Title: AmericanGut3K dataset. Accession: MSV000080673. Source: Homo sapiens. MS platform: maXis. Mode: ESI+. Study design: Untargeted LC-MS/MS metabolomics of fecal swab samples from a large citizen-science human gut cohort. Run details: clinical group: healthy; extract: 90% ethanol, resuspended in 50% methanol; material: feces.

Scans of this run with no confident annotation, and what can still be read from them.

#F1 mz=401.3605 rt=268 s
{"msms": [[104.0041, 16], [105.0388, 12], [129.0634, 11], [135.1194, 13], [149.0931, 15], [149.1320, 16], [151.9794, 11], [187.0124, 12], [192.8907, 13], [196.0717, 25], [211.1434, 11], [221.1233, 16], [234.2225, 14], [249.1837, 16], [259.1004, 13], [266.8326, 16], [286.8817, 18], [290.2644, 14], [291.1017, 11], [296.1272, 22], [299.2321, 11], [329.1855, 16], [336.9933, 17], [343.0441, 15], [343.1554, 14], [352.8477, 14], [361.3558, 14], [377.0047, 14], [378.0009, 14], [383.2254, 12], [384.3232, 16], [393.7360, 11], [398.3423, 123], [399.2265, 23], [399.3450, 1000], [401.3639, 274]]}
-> Composition C27H46NO+; not identified further. The selected precursor is its M+1 isotope peak.

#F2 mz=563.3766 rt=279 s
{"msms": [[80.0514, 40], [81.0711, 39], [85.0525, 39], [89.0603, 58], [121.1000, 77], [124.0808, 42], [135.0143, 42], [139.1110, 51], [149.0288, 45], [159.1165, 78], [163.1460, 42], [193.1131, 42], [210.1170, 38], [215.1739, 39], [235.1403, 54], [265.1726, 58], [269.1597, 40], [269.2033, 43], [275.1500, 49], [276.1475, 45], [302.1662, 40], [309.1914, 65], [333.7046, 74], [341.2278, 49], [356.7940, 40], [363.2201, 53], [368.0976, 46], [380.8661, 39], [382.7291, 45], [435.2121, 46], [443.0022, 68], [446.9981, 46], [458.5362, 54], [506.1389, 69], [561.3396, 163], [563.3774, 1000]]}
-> Composition C27H56NaO10+; not identified further. This ion alone may not settle the call.

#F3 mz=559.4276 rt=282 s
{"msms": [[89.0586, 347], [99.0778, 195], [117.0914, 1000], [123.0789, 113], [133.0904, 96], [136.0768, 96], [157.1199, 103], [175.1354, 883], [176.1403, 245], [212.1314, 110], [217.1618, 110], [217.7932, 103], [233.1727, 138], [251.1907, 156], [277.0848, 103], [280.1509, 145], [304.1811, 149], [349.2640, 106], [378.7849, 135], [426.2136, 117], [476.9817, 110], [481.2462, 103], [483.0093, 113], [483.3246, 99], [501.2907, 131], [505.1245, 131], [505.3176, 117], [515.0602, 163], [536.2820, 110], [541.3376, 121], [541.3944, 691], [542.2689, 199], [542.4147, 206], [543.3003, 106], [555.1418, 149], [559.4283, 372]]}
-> By mass alone: 117.0914 C6H13O2+, 89.0586 C4H9O2+. Possible markers: 89.0586 (polyethylene glycol unit).

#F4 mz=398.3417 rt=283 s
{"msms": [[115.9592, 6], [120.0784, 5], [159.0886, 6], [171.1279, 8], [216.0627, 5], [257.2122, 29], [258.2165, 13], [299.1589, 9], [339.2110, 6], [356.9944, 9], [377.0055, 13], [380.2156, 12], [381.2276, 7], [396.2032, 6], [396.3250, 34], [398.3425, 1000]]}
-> Composition C27H44NO+; not identified further.

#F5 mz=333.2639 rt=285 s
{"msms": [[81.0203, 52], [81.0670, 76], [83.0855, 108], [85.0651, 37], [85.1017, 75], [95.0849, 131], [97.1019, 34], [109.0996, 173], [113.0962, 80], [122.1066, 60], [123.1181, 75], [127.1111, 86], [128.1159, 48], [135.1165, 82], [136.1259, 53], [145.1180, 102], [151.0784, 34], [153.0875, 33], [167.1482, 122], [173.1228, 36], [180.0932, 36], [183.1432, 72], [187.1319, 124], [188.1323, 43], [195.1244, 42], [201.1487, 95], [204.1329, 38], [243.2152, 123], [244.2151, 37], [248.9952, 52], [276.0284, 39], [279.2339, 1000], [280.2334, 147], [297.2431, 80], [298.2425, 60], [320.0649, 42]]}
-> Best ion formula, uncertain: C18H37O5+. A better scan would help confirm this.

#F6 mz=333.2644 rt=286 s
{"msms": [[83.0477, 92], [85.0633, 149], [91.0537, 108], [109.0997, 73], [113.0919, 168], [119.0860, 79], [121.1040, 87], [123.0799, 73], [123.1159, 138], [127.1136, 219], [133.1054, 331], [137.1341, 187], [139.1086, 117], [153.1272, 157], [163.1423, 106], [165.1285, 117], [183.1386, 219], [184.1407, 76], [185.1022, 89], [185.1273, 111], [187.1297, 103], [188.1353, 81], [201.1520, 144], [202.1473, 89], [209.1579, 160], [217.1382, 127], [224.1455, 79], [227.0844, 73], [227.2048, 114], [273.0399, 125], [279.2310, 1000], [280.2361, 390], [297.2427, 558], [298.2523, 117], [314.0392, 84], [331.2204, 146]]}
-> Composition C18H37O5+; not identified further. A better scan would help confirm this.

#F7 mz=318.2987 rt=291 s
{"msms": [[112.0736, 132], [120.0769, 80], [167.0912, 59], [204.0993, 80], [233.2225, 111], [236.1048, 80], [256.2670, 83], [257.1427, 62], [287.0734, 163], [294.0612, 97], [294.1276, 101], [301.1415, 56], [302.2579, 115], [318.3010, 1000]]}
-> Best ion formula, uncertain: C18H40NO3+. A better scan would help confirm this.

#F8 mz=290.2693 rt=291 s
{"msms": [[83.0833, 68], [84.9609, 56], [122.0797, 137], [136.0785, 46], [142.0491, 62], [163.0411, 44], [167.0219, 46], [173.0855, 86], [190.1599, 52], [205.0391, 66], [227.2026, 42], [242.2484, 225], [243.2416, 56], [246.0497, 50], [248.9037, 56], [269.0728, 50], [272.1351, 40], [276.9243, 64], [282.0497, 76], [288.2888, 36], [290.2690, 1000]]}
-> Best ion formula, uncertain: C16H36NO3+.

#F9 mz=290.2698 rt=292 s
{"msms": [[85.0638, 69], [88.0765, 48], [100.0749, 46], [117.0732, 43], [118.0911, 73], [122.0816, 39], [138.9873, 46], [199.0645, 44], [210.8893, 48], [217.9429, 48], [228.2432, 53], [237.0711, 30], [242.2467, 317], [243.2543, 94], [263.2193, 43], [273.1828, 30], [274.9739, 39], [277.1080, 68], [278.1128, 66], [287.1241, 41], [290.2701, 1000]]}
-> Composition C16H36NO3+; not identified further. A better scan would help confirm this. Confidence 0.94.
Peaks: 85.0638 C5H9O+ | 88.0765 C4H10NO+ | 100.0749 C5H10NO+ | 122.0816 C4H12NO3+ | 242.2467 C15H32NO+ (CH4O2 lost) | 290.2701 C16H36NO3+ precursor
Chance of each structure for C16H36NO3 [M]+: dodecyl-hydroxy-bis(2-hydroxyethyl)azanium, CCCCCCCCCCCC[N+](O)(CCO)CCO, p=0.30 | none of these, p=0.70

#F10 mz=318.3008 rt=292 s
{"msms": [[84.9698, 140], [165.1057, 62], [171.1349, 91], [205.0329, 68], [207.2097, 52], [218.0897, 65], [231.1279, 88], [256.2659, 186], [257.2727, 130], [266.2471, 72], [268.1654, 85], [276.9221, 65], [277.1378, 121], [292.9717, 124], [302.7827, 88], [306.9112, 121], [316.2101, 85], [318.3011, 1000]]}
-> Best ion formula, uncertain: C18H40NO3+.

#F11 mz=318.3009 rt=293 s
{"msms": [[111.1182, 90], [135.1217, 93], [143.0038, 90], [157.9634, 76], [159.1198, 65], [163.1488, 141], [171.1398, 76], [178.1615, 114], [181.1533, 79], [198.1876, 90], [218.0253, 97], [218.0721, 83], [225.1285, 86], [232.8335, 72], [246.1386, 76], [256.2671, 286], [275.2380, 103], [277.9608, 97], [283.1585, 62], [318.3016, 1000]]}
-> Composition C18H40NO3+; not identified further. A better scan would help confirm this.

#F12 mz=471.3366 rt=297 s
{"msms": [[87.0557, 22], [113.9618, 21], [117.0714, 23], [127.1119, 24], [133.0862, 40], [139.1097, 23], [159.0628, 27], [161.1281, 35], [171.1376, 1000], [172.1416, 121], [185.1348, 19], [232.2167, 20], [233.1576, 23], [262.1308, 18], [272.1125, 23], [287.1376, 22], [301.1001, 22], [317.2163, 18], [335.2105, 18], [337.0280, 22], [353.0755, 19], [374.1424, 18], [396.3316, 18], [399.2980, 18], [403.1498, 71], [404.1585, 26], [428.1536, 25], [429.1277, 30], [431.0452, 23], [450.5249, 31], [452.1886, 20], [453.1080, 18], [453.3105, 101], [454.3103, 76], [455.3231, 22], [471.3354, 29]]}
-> Formula candidates: C24H47N4O3S+, score 0.16.

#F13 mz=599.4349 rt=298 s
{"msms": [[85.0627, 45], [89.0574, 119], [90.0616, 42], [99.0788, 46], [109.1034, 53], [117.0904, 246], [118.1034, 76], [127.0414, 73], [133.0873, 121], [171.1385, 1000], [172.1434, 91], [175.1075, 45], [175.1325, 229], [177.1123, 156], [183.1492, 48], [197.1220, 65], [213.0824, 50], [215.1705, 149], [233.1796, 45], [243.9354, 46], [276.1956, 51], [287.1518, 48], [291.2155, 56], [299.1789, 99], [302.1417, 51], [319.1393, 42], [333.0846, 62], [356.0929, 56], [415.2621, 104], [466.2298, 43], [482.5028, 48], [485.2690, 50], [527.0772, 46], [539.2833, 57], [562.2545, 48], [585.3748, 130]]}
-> Tentatively PPG (10), CC(O)COC(C)COC(C)COC(C)COC(C)COC(C)COC(C)COC(C)COC(C)COC(C)CO or a related isomer (C30H62O11, [M+H]+). A better scan would help confirm this. Confidence 0.69.
Peaks: 117.0904 C6H13O2+ | 171.1385 C10H19O2+ | 175.1325 C9H19O3+ | 177.1123 C8H17O4+ | 291.2155 C15H31O5+ | 319.1393 C14H23O8+
Chance of each structure for C30H62O11 [M+H]+: PPG (10), CC(O)COC(C)COC(C)COC(C)COC(C)COC(C)COC(C)COC(C)COC(C)COC(C)CO, p=0.46 | CC(O)COC(C)COC(C)COC(C)COC(C)COCC(C)OCC(C)OCC(C)OCC(C)OCC(C)O, p=0.16 | none of these, p=0.38

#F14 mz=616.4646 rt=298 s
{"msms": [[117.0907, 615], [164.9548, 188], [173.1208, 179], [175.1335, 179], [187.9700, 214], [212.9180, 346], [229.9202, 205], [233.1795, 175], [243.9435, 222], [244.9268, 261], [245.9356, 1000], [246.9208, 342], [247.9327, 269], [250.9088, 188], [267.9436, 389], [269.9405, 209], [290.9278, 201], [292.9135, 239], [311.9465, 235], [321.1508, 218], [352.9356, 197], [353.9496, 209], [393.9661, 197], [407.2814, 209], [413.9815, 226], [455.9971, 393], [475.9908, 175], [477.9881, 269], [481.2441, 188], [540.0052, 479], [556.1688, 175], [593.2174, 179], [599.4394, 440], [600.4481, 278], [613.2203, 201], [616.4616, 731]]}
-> Best ion formula, uncertain: C30H66NO11+. A better scan would help confirm this. Much of the strong signal is not assigned to this ion.

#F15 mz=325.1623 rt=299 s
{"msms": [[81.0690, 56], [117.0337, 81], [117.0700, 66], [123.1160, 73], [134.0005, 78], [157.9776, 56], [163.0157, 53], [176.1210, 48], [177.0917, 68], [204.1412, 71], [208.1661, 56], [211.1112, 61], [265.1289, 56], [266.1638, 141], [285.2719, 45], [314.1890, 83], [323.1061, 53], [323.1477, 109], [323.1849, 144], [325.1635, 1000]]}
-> Best ion formula, uncertain: C15H26NaO6+. A better scan would help confirm this.

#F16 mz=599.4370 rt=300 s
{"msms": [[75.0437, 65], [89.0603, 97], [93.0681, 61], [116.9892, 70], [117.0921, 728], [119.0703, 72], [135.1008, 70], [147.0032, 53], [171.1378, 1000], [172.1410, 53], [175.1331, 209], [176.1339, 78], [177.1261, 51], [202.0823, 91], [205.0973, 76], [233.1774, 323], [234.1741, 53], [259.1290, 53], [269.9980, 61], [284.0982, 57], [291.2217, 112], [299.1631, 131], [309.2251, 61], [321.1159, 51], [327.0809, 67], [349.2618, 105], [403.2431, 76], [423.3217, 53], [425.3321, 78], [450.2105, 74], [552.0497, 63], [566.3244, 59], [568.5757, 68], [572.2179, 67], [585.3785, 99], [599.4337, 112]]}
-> Best ion formula, uncertain: C30H63O11+. Likely class: Organooxygen compounds. Confidence 0.60.
Peaks: 75.0437 C3H7O2+ | 89.0603 C4H9O2+ | 119.0703 C5H11O3+ | 135.1008 C6H15O3+ | 171.1378 C10H19O2+ | 175.1331 C9H19O3+ | 177.1261 C12H17O+ | 299.1631 C19H23O3+ | 309.2251 C15H33O6+ | 599.4337 C30H63O11+ precursor
Chance of each structure for C30H62O11 [M+H]+: PPG (10), CC(O)COC(C)COC(C)COC(C)COC(C)COC(C)COC(C)COC(C)COC(C)COC(C)CO, p=0.31 | CC(O)COC(C)COC(C)COC(C)COC(C)COCC(C)OCC(C)OCC(C)OCC(C)OCC(C)O, p=0.11 | none of these, p=0.58
